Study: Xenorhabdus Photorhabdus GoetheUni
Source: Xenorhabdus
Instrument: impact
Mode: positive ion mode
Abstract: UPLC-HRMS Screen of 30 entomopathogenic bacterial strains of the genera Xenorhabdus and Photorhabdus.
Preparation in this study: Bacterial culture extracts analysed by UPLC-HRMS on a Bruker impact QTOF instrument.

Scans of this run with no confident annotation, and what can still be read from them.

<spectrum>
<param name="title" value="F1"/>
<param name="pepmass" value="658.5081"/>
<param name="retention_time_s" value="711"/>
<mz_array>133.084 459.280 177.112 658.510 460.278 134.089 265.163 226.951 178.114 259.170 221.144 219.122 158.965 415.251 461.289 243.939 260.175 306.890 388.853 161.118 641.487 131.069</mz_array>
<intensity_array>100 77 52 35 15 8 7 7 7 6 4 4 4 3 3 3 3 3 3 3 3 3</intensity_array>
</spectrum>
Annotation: Ion formula probably C33H72NO11+. The call may need more than this one scan.

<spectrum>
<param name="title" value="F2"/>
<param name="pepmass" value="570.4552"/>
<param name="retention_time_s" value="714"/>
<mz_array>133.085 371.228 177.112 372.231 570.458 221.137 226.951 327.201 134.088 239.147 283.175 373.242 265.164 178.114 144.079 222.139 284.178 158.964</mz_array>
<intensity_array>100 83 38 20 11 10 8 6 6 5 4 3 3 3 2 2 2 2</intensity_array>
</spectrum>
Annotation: Ion formula probably C29H64NO9+. The call may need more than this one scan.

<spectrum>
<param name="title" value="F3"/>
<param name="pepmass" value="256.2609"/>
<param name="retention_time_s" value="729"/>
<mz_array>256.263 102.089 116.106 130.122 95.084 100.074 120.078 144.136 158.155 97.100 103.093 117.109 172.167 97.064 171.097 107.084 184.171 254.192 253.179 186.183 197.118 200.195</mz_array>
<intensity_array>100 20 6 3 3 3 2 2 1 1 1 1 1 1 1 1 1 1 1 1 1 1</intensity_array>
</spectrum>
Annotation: The ion is C16H34NO+. This scan alone may not settle the call.

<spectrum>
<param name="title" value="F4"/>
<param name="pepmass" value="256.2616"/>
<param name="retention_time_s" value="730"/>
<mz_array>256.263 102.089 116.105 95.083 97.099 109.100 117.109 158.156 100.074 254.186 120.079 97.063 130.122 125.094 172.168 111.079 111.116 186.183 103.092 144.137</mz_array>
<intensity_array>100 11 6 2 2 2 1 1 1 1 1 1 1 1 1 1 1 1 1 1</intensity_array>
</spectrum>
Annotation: Fragments with one fitting formula: 172.168 C10H22NO+, 144.137 C8H18NO+, 130.122 C7H16NO+, 111.116 C8H15+.

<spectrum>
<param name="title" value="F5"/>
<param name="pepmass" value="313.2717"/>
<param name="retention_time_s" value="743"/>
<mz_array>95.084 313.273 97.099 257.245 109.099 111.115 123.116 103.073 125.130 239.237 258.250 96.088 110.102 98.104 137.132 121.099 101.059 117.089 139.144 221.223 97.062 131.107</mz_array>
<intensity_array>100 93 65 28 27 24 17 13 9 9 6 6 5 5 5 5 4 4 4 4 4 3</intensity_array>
<assignment>"C7H11+" "C19H37O3+ (precursor)" "C7H13+" "C16H33O2+ (loss of C3H4O)" "C8H13+" "C8H15+" "C9H15+" "" "" "" "" "" "" "" "C10H17+" "C9H13+" "C5H9O2+" "" "" "" "" ""</assignment>
</spectrum>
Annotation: The ion is C19H37O3+. This scan alone may not settle the call. Confidence 0.98.

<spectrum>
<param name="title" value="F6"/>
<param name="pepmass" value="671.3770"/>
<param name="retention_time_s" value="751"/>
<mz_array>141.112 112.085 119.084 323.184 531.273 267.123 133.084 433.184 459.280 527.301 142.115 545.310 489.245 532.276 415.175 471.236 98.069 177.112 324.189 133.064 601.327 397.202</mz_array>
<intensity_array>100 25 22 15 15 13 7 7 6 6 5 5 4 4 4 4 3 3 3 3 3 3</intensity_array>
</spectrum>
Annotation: Fragments with one fitting formula: 141.112 C6H13N4+, 119.084 C9H11+, 112.085 C5H10N3+.

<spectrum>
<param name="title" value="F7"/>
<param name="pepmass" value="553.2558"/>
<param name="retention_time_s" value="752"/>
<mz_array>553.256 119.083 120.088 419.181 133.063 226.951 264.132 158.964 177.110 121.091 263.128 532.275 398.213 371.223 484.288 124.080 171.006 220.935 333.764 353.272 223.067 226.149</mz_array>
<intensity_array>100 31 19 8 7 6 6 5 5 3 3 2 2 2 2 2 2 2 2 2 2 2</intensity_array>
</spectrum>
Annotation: Unassigned.

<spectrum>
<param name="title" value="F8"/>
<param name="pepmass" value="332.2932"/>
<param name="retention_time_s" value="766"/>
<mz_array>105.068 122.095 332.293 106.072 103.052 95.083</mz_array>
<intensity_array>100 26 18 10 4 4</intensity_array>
<assignment>"C8H9+" "C8H12N+" "C22H38NO+ (precursor)" "" "" ""</assignment>
</spectrum>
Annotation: Ion C22H38NO+, likely [M+H]+ of C22H37NO; structure open. Likely class: Fatty Acyls. This scan alone may not settle the call. Confidence 0.93.

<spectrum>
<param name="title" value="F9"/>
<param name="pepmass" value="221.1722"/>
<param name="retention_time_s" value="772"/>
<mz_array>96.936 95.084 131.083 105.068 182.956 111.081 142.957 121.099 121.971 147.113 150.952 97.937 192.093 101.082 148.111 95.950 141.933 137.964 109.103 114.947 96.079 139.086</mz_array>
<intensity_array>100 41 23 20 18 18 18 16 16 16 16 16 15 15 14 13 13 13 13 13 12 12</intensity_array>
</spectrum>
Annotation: Fragments with one fitting formula: 101.082 C3H9N4+.

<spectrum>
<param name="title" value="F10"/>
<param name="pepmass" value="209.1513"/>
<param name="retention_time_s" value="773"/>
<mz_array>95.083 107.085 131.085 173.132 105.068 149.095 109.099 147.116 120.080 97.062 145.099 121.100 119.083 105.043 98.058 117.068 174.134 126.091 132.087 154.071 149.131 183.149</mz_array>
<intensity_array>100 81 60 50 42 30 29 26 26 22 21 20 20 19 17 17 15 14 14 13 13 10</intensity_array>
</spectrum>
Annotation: Fragments with one fitting formula: 149.131 C11H17+, 149.095 C10H13O+, 147.116 C11H15+, 121.100 C9H13+, 107.085 C8H11+.

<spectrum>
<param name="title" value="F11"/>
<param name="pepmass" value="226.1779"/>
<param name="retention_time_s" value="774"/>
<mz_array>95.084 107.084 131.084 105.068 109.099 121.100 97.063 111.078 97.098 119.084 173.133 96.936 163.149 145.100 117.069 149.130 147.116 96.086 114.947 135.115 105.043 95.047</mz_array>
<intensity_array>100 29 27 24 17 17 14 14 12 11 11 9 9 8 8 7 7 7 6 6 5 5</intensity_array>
<assignment>"C7H11+" "C8H11+" "C10H11+ (loss of C3H13NO2)" "" "" "C9H13+" "C6H9O+" "" "" "C9H11+" "" "" "" "C11H13+ (loss of C2H11NO2)" "C9H9+" "C11H17+ (loss of C2H7NO2)" "C11H15+ (loss of C2H9NO2)" "" "" "" "" ""</assignment>
</spectrum>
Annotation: Ion formula probably C13H24NO2+. This scan alone may not settle the call. Confidence 0.83.

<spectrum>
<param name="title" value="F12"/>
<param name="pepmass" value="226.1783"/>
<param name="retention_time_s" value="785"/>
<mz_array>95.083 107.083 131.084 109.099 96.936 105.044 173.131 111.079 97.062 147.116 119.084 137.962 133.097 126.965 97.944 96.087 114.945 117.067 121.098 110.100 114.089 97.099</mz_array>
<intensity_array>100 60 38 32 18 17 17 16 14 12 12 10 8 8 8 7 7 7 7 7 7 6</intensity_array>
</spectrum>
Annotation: Ion formula probably C13H24NO2+. This scan alone may not settle the call. Much of the strong signal is not assigned to this ion.

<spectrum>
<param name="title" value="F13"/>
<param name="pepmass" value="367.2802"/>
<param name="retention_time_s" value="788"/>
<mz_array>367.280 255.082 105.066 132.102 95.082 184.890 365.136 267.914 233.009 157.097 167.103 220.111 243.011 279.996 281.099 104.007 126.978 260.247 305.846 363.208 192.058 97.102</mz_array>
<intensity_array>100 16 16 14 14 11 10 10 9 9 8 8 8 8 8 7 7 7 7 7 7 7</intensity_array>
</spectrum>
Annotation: Ion formula probably C20H40NaO4+.

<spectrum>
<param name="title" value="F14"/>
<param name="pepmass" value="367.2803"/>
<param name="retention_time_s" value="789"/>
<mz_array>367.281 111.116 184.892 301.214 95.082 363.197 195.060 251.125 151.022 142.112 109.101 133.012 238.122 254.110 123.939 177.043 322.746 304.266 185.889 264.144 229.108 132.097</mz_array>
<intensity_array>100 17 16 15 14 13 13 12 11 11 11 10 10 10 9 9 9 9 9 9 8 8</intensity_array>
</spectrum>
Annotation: Ion formula probably C20H40NaO4+.

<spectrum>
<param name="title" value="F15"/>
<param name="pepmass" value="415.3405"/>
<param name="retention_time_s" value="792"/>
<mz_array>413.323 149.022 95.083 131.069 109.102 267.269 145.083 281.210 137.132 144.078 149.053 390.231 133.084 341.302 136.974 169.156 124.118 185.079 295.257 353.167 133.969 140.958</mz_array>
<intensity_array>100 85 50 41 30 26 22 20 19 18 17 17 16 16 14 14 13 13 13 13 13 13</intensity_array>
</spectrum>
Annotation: Ion formula probably C24H47O5+.

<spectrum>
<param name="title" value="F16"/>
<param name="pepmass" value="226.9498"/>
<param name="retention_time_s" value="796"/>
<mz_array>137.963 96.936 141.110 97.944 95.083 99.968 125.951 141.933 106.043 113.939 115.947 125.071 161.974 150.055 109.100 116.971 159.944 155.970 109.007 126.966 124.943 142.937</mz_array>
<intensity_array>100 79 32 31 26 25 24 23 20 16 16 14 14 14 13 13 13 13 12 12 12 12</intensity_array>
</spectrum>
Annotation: Reads as inorganic or metal-containing ion. Confidence 0.65.

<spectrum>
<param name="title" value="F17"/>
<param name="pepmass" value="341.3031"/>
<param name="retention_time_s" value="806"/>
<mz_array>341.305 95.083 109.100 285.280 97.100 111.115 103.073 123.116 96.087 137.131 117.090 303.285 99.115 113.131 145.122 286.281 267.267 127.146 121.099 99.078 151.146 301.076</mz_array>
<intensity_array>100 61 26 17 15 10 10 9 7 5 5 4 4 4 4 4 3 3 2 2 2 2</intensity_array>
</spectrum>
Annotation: Fragments with one fitting formula: 145.122 C8H17O2+, 137.131 C10H17+, 123.116 C9H15+, 117.090 C6H13O2+, 113.131 C8H17+, 97.100 C7H13+.

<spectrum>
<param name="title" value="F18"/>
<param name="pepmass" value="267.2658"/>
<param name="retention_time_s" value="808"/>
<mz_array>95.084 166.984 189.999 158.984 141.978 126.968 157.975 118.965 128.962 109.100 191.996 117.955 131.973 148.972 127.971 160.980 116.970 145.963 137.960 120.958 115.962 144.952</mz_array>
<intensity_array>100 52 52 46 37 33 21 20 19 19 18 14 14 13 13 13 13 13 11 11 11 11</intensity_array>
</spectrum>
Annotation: Ion formula probably C18H35O+. This scan alone may not settle the call. Much of the strong signal is not assigned to this ion.

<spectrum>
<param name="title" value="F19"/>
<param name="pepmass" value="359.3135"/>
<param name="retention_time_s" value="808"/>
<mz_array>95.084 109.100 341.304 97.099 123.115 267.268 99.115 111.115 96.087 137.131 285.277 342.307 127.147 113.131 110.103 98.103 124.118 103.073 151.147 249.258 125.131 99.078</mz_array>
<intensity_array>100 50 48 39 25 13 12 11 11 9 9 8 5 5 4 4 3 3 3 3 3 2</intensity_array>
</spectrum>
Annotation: The ion is C21H43O4+. This scan alone may not settle the call.

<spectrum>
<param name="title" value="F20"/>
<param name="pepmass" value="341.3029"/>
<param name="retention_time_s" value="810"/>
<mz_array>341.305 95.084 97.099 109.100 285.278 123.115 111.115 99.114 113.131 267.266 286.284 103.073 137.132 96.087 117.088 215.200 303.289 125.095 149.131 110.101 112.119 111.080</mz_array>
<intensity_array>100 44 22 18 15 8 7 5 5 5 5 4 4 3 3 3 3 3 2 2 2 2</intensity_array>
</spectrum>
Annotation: Fragments with one fitting formula: 137.132 C10H17+, 125.095 C8H13O+, 113.131 C8H17+, 111.115 C8H15+, 109.100 C8H13+.

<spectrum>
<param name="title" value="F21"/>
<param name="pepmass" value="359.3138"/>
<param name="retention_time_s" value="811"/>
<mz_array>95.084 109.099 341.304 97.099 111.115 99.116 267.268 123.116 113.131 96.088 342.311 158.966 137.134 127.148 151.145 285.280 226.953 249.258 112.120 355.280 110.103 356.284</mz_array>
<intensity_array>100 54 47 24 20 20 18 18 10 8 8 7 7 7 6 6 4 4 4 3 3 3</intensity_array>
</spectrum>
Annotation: The ion is C21H43O4+. This scan alone may not settle the call. Much of the strong signal is not assigned to this ion.

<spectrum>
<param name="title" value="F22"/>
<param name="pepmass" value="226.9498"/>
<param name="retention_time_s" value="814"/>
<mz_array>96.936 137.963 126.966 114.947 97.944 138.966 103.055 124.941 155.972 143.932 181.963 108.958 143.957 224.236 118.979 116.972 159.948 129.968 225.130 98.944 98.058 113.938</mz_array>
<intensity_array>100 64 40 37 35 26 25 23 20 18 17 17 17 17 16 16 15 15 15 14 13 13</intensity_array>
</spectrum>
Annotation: Reads as inorganic or metal-containing ion. Confidence 0.65.
